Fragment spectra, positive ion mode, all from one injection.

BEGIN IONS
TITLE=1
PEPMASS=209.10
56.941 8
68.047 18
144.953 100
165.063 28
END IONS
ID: Reads as inorganic or metal-containing ion. A better scan would help confirm this. RT 1.6 min.

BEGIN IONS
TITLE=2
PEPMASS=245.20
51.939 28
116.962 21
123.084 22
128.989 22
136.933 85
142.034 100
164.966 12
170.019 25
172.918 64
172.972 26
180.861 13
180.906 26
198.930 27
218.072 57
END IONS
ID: Reads as inorganic or metal-containing ion. A better scan would help confirm this. RT 1.6 min.

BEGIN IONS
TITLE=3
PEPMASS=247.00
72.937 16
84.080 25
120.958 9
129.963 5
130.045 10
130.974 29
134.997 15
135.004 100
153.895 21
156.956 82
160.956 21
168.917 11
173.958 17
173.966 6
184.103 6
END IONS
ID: Reads as inorganic or metal-containing ion. A better scan would help confirm this. RT 1.6 min.

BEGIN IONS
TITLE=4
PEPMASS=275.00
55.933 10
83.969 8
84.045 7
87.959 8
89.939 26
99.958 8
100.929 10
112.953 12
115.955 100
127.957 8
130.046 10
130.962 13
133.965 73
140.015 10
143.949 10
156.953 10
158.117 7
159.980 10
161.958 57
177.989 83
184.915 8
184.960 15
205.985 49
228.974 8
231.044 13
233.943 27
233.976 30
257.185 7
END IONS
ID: Reads as inorganic or metal-containing ion. RT 1.6 min.

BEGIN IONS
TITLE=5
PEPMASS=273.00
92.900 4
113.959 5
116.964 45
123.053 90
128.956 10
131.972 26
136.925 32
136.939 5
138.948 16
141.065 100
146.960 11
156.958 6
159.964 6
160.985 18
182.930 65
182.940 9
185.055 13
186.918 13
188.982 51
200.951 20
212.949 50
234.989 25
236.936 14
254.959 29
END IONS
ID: Reads as inorganic or metal-containing ion. A better scan would help confirm this. RT 1.6 min.

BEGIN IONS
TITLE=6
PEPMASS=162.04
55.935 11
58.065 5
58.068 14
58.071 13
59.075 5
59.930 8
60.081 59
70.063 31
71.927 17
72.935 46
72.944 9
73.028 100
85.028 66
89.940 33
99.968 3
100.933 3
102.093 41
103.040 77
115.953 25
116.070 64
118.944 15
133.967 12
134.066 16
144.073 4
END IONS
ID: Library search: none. No formula scored well. Small ions: 85.028 C4H5O2+, 58.065 C3H8N+. RT 1.6 min.

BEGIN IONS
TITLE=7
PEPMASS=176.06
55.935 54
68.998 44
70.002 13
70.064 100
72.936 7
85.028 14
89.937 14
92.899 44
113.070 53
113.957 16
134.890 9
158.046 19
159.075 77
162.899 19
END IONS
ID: Reads as inorganic or metal-containing ion. A better scan would help confirm this. RT 1.6 min.

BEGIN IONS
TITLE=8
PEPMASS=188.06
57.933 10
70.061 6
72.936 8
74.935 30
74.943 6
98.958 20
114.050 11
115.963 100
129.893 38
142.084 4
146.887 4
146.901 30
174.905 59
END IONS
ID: Reads as inorganic or metal-containing ion. RT 1.6 min.

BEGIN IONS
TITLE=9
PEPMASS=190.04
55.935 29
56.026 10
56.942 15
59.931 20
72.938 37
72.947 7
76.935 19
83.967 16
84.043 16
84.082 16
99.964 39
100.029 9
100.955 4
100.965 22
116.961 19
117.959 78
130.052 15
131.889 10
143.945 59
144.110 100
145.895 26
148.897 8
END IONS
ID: Reads as inorganic or metal-containing ion. A better scan would help confirm this. RT 1.6 min.

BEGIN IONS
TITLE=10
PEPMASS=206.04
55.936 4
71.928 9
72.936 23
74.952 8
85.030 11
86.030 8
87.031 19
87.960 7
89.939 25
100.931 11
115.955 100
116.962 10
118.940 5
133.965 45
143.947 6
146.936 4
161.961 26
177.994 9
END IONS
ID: Reads as inorganic or metal-containing ion. The spectrum may be mixed. RT 1.6 min.

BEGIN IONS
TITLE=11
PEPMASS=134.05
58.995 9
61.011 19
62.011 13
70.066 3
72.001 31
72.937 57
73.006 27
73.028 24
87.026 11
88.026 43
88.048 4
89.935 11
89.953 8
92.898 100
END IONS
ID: Reads as inorganic or metal-containing ion. A better scan would help confirm this. RT 1.6 min.

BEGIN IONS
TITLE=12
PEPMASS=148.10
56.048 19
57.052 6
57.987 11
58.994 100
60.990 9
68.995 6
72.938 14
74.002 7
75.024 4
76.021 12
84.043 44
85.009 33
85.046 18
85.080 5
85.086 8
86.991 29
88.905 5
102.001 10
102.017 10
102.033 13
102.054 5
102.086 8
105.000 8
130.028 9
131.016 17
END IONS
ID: Reads as inorganic or metal-containing ion. A better scan would help confirm this. RT 1.6 min.

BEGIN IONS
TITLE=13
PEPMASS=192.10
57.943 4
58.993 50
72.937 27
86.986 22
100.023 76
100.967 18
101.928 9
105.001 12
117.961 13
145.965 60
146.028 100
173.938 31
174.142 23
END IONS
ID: Reads as inorganic or metal-containing ion. A better scan would help confirm this. RT 1.6 min.

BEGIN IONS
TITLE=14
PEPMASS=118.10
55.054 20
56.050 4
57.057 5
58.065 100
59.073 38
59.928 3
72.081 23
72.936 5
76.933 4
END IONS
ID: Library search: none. No formula scored well. RT 1.6 min.

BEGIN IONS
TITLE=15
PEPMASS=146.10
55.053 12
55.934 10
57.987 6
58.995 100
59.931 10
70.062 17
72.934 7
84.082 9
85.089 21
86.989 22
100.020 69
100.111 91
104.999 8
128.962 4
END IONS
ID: Reads as inorganic or metal-containing ion. A better scan would help confirm this. RT 1.6 min.

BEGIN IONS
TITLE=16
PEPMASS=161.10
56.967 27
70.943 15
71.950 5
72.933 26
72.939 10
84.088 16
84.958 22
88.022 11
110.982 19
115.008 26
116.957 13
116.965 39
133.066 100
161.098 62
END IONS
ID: Reads as inorganic or metal-containing ion. A better scan would help confirm this. RT 1.6 min.

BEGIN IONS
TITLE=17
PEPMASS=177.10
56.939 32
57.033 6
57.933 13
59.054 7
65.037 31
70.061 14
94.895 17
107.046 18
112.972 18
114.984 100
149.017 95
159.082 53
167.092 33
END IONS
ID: Reads as inorganic or metal-containing ion. A better scan would help confirm this. RT 1.6 min.

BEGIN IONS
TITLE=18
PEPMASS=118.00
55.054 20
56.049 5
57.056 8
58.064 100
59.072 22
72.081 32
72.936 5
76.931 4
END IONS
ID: Reads as inorganic or metal-containing ion. A better scan would help confirm this. RT 1.6 min.

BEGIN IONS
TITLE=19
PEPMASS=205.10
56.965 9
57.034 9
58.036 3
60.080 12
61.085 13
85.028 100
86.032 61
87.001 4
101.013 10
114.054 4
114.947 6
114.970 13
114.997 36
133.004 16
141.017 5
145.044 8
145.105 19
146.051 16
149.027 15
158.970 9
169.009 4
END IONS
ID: Reads as inorganic or metal-containing ion. A better scan would help confirm this. RT 1.6 min.

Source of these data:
Organism: Mus musculus
Instrument: ABI Sciex 5600 TripleTOF
Preparation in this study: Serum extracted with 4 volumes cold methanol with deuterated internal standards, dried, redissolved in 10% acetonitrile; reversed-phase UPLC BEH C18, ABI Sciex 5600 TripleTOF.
Genotype: wild type
Treatment: none (chow diet)
Material: serum
Sample: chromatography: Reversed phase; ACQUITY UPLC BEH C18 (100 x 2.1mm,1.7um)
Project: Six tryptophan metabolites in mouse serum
